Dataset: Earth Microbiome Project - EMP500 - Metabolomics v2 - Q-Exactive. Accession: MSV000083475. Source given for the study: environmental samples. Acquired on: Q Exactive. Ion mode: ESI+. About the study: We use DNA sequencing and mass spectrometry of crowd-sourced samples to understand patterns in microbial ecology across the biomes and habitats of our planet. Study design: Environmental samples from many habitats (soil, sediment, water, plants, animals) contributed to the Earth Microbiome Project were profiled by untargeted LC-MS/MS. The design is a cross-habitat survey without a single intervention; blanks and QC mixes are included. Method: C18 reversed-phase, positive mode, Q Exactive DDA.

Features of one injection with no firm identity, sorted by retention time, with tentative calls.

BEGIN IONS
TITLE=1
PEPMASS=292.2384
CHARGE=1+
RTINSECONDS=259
55.055 4 C4H7+
81.045 15 C4H5N2+
93.070 6 C7H9+
95.085 7 C7H11+
107.061 28 C6H7N2+
120.089 5
233.202 100 C15H25N2+ (C2H5NO lost)
250.228 39 C15H28N3+ (C2H2O lost)
274.188 9
275.203 7
292.237 90 precursor
END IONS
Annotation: Tentative composition C17H30N3O+. (p = 0.70)

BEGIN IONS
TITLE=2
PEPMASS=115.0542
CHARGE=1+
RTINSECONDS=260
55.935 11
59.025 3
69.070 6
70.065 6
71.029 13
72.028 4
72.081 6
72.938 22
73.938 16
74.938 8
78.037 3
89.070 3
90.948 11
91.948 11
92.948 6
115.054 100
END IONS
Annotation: Likely inorganic or metal-containing ion. This scan alone may not settle the call. (p = 0.78)

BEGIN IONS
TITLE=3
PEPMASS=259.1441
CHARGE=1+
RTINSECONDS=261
67.055 7 C5H7+
69.034 32 C4H5O+
75.891 5
77.093 4
105.070 6 C8H9+
119.085 6 C9H11+
119.959 5
121.102 11 C9H13+
122.060 9 C7H8NO+
142.088 5
143.085 8 C11H11+
145.101 9 C11H13+
149.097 10 C10H13O+
157.102 13 C12H13+
159.117 10 C12H15+
171.117 11 C13H15+ (C2H4N2O2 lost)
185.133 7 C14H17+ (CH2N2O2 lost)
199.148 7
201.128 9 C14H17O+ (CH2N2O lost)
231.150 88 C14H19N2O+ (CO lost)
241.123 6
241.158 10
259.144 100 precursor
END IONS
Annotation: Tentative composition C15H19N2O2+. (p = 0.76)

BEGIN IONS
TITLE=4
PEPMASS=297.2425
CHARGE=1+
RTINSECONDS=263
55.055 12 C4H7+
67.055 56 C5H7+
69.070 25 C5H9+
79.055 14 C6H7+
81.070 75 C6H9+
83.086 20 C6H11+
85.065 9 C5H9O+
93.070 27 C7H9+
95.085 79 C7H11+
97.065 11 C6H9O+
97.101 13 C7H13+
107.085 24 C8H11+
109.101 50 C8H13+
119.086 14 C9H11+
121.101 36 C9H13+
123.117 29 C9H15+
131.086 11 C10H11+
133.101 12 C10H13+
135.117 26 C10H15+
137.133 12 C10H17+
147.116 19 C11H15+
149.133 12 C11H17+
159.117 10 C12H15+
161.133 13 C12H17+
243.211 16 C18H27+ (3 H2O lost)
261.221 41 C18H29O+ (2 H2O lost)
269.127 9
279.232 100 C18H31O2+ (H2O lost)
END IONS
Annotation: Tentatively the lipid FA 18:1;O2 (C18H34O4, [M+H-H2O]+). (p = 0.55)

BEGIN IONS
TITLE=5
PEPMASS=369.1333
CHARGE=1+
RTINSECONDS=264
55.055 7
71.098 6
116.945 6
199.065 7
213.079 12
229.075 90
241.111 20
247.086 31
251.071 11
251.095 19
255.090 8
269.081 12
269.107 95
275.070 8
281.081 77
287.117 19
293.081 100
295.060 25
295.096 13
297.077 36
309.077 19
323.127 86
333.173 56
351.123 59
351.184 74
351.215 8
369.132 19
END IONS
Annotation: Ion formula C21H21O6+; adduct and structure open.

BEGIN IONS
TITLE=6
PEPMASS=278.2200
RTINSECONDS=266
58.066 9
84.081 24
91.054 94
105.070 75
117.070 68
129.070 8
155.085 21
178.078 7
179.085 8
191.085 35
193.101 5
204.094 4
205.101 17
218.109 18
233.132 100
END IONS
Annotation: By mass alone: 84.081 C5H10N+, 58.066 C3H8N+.

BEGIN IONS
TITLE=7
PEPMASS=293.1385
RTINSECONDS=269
55.055 30 C4H7+
57.070 30 C4H9+
67.055 45 C5H7+
79.054 31 C6H7+
81.070 73 C6H9+
83.086 28 C6H11+
85.065 31 C5H9O+
93.070 48 C7H9+
95.049 54 C6H7O+
95.086 59 C7H11+
105.070 30 C8H9+
107.086 50 C8H11+
109.101 30 C8H13+
119.085 33 C9H11+
131.086 32 C10H11+
137.096 38 C9H13O+
149.096 42 C10H13O+
151.112 63 C10H15O+
159.117 53 C12H15+
163.112 34 C11H15O+
165.128 34 C11H17O+
187.112 62 C13H15O+
191.107 28 C12H15O2+
205.123 29 C13H17O2+ (C3H4O3 lost)
247.133 90 C15H19O3+ (CH2O2 lost)
275.129 34
275.200 100
293.141 68 precursor
END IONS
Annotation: Tentative composition C16H21O5+. This scan alone may not settle the call. (p = 0.87)

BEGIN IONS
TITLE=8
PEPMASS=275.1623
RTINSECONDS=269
57.070 8 C4H9+
67.055 11 C5H7+
81.070 14 C6H9+
91.054 15 C7H7+
93.070 17 C7H9+
95.086 14 C7H11+
105.070 19 C8H9+
107.085 13 C8H11+
109.065 8 C7H9O+
109.101 9 C8H13+
119.085 19 C9H11+
121.101 13 C9H13+
131.085 13 C10H11+
133.101 18 C10H13+
145.101 16 C11H13+
147.116 19 C11H15+
149.096 8 C10H13O+
157.102 7 C12H13+
159.117 10 C12H15+
161.096 7 C11H13O+
163.111 8 C11H15O+
169.102 8 C13H13+
173.132 16 C13H17+
177.128 9 C12H17O+ (C3H7NaO2 lost)
187.112 8 C13H15O+ (C2H9NaO2 lost)
229.134 8
257.189 23
275.162 100 precursor
END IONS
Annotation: Tentative composition C15H24NaO3+. (p = 0.78)

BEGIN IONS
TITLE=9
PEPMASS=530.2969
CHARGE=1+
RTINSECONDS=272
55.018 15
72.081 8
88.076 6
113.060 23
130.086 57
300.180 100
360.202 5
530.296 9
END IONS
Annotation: Candidate ion formulas, none certain: C26H44NO10+, score 0.36. By mass alone: 130.086 C6H12NO2+, 113.060 C6H9O2+, 88.076 C4H10NO+, 72.081 C4H10N+, 55.018 C3H3O+.

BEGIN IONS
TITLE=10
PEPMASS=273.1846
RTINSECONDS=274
69.034 22 C4H5O+
79.054 11 C6H7+
81.070 10 C6H9+
93.070 15 C7H9+
95.085 15 C7H11+
105.070 9 C8H9+
117.070 8 C9H9+
119.086 23 C9H11+
120.044 94
121.065 9 C8H9O+
131.086 21 C10H11+
133.101 18 C10H13+
135.081 9 C9H11O+
143.085 11 C11H11+
145.101 23 C11H13+
147.080 9 C10H11O+
147.117 10 C11H15+
148.039 16
157.101 12 C12H13+
159.117 9 C12H15+
161.096 12 C11H13O+
171.117 10 C13H15+
175.111 16 C12H15O+ (C6H10O lost)
185.132 13 C14H17+ (C4H8O2 lost)
229.098 16
245.190 27 C17H25O+ (CO lost)
255.175 20 C18H23O+ (H2O lost)
273.186 100 precursor
END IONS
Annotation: Ion formula C18H25O2+; adduct and structure open. (p = 0.99)

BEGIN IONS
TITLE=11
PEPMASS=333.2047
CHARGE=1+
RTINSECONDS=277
93.070 7 C7H9+
95.049 6 C6H7O+
133.101 5 C10H13+
203.144 6 C14H19O+
315.161 5
315.195 25 C20H27O3+ (H2O lost)
333.204 100 precursor
END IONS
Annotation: Tentative composition C20H29O4+. This scan alone may not settle the call. (p = 0.69)

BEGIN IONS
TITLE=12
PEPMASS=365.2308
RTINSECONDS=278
119.085 7 C9H11+
145.101 9 C11H13+
347.180 10
365.230 100 precursor
END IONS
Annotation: Ion formula C21H33O5+; adduct and structure open. This scan alone may not settle the call. (p = 0.90)

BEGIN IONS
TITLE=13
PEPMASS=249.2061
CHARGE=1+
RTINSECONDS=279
57.070 22 C4H9+
59.050 100 C3H7O+
67.054 20 C5H7+
69.070 21 C5H9+
81.070 48 C6H9+
93.070 30 C7H9+
95.049 28 C6H7O+
95.086 41 C7H11+
107.085 50 C8H11+
109.101 35 C8H13+
119.085 47 C9H11+
121.101 54 C9H13+
123.081 26 C8H11O+
130.029 30
133.101 63 C10H13+
135.081 34
137.096 24
145.100 20
147.081 21
147.117 28 C11H15+
149.096 24
161.132 31 C12H17+ (CH12O4 lost)
189.164 66
203.143 21
207.140 20
231.101 42
231.137 29
231.175 25
END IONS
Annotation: Tentative composition C13H29O4+. This scan alone may not settle the call. (p = 0.84).
Ranked candidates for C13H28O4 [M+H]+: 7,8,9-trimethyldecane-1,4,6,10-tetrol, CC(CO)C(C)C(C)C(O)CC(O)CCCO: 21%; 4-(3-hydroxypentoxy)octane-3,6-diol, CCC(O)CCOC(CC(O)CC)C(O)CC: 4%; 4,4-bis(2-hydroxypropyl)heptane-2,6-diol, CC(O)CC(CC(C)O)(CC(C)O)CC(C)O: 3%; other: 72%

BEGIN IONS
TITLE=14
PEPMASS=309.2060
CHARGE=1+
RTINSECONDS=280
55.055 18 C4H7+
67.055 26 C5H7+
69.070 18 C5H9+
71.086 21 C5H11+
79.054 17 C6H7+
81.070 62 C6H9+
91.054 16 C7H7+
93.070 29 C7H9+
95.049 20 C6H7O+
95.085 41 C7H11+
97.065 18 C6H9O+
97.101 15 C7H13+
99.081 26 C6H11O+
105.070 18 C8H9+
107.049 17 C7H7O+
107.086 23 C8H11+
109.065 22 C7H9O+
111.044 17 C6H7O2+
119.086 16 C9H11+
121.101 20 C9H13+
123.080 17 C8H11O+
133.101 15 C10H13+
135.080 19 C9H11O+
149.096 23 C10H13O+
193.122 24 C12H17O2+
273.185 23 C18H25O2+ (2 H2O lost)
291.195 100 C18H27O3+ (H2O lost)
309.205 68 precursor
END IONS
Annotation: Tentatively the lipid FA 18:4;O2 (C18H28O4, [M+H]+). (p = 0.57)

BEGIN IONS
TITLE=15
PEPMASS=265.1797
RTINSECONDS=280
67.055 62 C5H7+
69.070 53 C5H9+
81.070 80 C6H9+
83.086 31 C6H11+
87.997 19
88.934 20
95.049 27 C6H7O+
95.086 87 C7H11+
99.080 29 C6H11O+
105.070 26 C8H9+
105.135 18
107.086 44 C8H11+
109.101 43 C8H13+
119.085 23 C9H11+
121.101 42 C9H13+
123.081 20 C8H11O+
123.116 25 C9H15+
131.086 35 C10H11+
133.101 38 C10H13+
135.117 27 C10H15+
151.111 42 C10H15O+
154.947 19
187.111 22
219.138 24 C14H19O2+ (C2H6O lost)
265.178 100 precursor
END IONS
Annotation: Ion formula C16H25O3+; adduct and structure open. This scan alone may not settle the call. (p = 0.97)
